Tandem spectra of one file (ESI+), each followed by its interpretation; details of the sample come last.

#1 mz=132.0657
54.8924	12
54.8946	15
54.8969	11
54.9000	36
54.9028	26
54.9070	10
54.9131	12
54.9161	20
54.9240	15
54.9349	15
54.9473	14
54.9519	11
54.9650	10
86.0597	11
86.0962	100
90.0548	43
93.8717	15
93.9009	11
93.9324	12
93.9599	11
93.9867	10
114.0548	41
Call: Likely formula C5H9NO3 ([M+H]+, ion C5H10NO3+). Much of the strong signal is not assigned to this ion. It comes off at 1.1 min.

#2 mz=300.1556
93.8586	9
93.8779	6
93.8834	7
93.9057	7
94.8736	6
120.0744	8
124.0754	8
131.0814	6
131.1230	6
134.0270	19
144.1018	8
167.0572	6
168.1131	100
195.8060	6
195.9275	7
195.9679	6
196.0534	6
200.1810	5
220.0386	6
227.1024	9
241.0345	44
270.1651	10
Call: Losses from the precursor: C5H8O4 to 168.1131. It comes off at 1.3 min.

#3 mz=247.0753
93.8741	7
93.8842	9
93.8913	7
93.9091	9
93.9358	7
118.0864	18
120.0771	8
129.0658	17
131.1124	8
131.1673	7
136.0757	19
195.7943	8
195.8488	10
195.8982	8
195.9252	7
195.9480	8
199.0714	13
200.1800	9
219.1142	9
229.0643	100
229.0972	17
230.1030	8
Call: Losses from the precursor: H2O to 229.0643, CH4S to 199.0714. Tentative formulas, best first: C9H15N2O4S+ (score 0.29, explains 37%). It comes off at 1.9 min.

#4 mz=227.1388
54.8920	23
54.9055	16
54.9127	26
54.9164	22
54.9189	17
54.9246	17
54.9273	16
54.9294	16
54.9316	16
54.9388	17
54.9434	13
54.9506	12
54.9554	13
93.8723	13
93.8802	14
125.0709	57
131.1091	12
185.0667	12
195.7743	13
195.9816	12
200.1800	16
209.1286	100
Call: Likely formula C11H18N2O3 ([M+H]+, ion C11H19N2O3+). Much of the strong signal is not assigned to this ion. It comes off at 3.1 min.

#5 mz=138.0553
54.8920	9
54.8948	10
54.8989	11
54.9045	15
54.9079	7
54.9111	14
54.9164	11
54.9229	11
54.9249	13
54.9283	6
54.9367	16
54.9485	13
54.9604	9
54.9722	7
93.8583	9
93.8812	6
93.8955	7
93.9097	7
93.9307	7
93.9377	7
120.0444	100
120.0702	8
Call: Ion formula C7H8NO2+; adduct and structure open. A better scan would help confirm this. Much of the strong signal is not assigned to this ion. It comes off at 3.5 min.

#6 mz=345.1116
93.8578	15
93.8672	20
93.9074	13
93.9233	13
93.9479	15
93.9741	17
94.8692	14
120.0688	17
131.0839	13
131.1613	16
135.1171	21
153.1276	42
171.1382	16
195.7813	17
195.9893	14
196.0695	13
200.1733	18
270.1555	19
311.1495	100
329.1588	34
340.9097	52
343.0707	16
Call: Unknown. It comes off at 4.1 min.

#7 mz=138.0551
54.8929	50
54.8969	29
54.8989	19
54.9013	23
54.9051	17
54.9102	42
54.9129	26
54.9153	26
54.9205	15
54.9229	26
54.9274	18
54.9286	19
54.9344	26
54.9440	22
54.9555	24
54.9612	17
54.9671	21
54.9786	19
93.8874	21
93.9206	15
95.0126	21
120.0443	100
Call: Losses from the precursor: H2O to 120.0443. It comes off at 4.3 min.

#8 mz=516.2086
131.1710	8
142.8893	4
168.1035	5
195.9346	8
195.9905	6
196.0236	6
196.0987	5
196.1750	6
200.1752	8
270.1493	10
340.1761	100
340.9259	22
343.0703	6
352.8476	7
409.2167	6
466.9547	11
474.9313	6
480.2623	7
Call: Best ion formula, uncertain: C23H34NO12+. A better scan would help confirm this. It comes off at 4.4 min.

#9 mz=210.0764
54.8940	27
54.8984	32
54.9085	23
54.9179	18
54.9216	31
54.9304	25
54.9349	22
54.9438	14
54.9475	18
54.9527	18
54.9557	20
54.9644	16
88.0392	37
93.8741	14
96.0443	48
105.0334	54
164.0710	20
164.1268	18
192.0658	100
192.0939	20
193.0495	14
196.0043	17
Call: Best ion formula, uncertain: C10H12NO4+. Much of the strong signal is not assigned to this ion. It comes off at 4.4 min.

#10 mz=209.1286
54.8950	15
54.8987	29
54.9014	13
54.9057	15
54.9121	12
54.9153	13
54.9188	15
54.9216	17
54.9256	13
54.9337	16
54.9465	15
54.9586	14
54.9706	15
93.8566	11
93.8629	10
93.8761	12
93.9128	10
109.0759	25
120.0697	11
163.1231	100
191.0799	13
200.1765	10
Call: Best ion formula, uncertain: C11H17N2O2+. Much of the strong signal is not assigned to this ion. It comes off at 4.4 min.

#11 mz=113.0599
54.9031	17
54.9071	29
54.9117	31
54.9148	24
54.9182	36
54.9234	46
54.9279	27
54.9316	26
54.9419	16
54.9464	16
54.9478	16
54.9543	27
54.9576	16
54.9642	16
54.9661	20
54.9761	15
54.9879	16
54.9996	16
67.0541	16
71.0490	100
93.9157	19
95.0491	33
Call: Likely formula C6H8O2 ([M+H]+, ion C6H9O2+). Much of the strong signal is not assigned to this ion. It comes off at 4.5 min.

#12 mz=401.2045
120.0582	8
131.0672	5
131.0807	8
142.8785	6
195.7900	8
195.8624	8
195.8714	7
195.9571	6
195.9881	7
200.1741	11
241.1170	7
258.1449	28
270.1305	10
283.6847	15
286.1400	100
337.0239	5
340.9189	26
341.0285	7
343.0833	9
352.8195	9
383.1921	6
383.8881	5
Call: Not annotated. It comes off at 4.6 min.

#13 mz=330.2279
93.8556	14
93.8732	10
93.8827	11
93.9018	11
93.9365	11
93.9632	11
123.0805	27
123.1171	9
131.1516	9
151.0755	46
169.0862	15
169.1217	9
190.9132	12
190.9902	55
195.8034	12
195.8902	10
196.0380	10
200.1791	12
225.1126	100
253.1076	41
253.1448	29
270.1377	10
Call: Best ion formula, uncertain: C17H32NO5+. The call may need more than this one scan. Much of the strong signal is not assigned to this ion. It comes off at 4.9 min.

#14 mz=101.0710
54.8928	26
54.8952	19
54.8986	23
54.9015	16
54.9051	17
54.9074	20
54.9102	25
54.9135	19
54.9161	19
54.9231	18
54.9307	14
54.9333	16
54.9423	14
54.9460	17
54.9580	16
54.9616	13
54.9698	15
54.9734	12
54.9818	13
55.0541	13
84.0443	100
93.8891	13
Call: Likely formula C4H8N2O ([M+H]+, ion C4H9N2O+). Much of the strong signal is not assigned to this ion. It comes off at 4.9 min.

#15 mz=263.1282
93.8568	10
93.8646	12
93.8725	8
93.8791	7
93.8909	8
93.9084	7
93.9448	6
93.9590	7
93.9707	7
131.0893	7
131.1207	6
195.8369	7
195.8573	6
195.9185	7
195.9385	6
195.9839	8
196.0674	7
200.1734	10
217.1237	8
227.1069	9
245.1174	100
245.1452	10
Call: Best ion formula, uncertain: C15H19O4+. The call may need more than this one scan. Estimated probability 0.53. It comes off at 5.4 min.
Peak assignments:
  227.1069 = C15H15O2+ (loss of 2 H2O)
  245.1174 = C15H17O3+ (loss of H2O)

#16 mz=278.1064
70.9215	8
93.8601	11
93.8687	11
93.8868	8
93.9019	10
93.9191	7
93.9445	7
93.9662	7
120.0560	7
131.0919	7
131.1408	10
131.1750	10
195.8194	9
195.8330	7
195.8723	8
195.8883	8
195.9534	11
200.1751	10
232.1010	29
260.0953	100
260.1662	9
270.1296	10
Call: Losses from the precursor: H2O to 260.0953, CH2O2 to 232.1010. It comes off at 6.1 min.

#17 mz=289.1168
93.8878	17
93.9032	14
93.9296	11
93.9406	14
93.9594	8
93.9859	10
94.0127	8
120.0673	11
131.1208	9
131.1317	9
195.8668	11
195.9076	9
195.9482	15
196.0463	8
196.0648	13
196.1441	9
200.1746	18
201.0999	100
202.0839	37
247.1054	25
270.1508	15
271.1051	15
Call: Best ion formula, uncertain: C13H18N2NaO4+. A better scan would help confirm this. Estimated probability 0.76. It comes off at 6.2 min.
Peak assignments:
  94.0127 = CH4NO4+
  120.0673 = C7H8N2+•
  201.0999 = C10H14N2NaO+ (loss of C3H4O3)
  202.0839 = C10H13NNaO2+ (loss of C3H5NO2)
  247.1054 = C11H16N2NaO3+ (loss of C2H2O)
  271.1051 = C13H16N2NaO3+ (loss of H2O)

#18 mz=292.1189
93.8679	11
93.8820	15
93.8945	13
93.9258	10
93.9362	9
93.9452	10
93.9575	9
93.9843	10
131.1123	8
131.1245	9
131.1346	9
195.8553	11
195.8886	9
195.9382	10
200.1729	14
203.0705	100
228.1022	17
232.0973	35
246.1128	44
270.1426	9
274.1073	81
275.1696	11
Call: Losses from the precursor: H2O to 274.1073, CH2O2 to 246.1128, C2H4O2 to 232.0973, CH2O2 + H2O to 228.1022. It comes off at 6.3 min.

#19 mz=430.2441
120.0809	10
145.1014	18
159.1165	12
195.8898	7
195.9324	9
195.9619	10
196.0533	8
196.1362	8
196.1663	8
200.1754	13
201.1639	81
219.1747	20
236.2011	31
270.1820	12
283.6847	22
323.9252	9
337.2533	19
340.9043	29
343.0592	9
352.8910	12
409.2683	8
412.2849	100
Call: Not annotated. It comes off at 7.0 min.

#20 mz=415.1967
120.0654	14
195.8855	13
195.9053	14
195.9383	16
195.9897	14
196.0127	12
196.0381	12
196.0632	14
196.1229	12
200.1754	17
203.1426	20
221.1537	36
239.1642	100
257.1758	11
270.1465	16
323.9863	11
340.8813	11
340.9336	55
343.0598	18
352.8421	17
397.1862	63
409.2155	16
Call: Losses from the precursor: H2O to 397.1862, C6H8O6 to 239.1642. It comes off at 7.1 min.

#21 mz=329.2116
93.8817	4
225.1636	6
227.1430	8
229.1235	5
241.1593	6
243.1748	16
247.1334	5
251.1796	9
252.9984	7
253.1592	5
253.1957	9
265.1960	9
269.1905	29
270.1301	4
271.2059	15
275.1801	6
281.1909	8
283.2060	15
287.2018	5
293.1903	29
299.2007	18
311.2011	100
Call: Likely formula C21H28O3 ([M+H]+, ion C21H29O3+). It comes off at 7.3 min.

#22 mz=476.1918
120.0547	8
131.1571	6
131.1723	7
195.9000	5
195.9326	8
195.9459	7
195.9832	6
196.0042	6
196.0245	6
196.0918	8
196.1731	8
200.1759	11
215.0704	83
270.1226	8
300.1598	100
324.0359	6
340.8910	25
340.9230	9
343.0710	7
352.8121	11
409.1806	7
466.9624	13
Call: Best ion formula, uncertain: C24H30NO9+. A better scan would help confirm this. Estimated probability 0.65. It comes off at 7.4 min.
Peak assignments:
  196.0245 = C8H6NO5+
  215.0704 = C13H11O3+
  300.1598 = C18H22NO3+

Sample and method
Species: Homo sapiens
Instrument: LTQ Orbitrap
Run details: material: urine; time: 240 min; method: positive ionization, DDA, LTQ Orbitrap; treatment: blueberry (Vaccinium corymbosum) supplement
Study: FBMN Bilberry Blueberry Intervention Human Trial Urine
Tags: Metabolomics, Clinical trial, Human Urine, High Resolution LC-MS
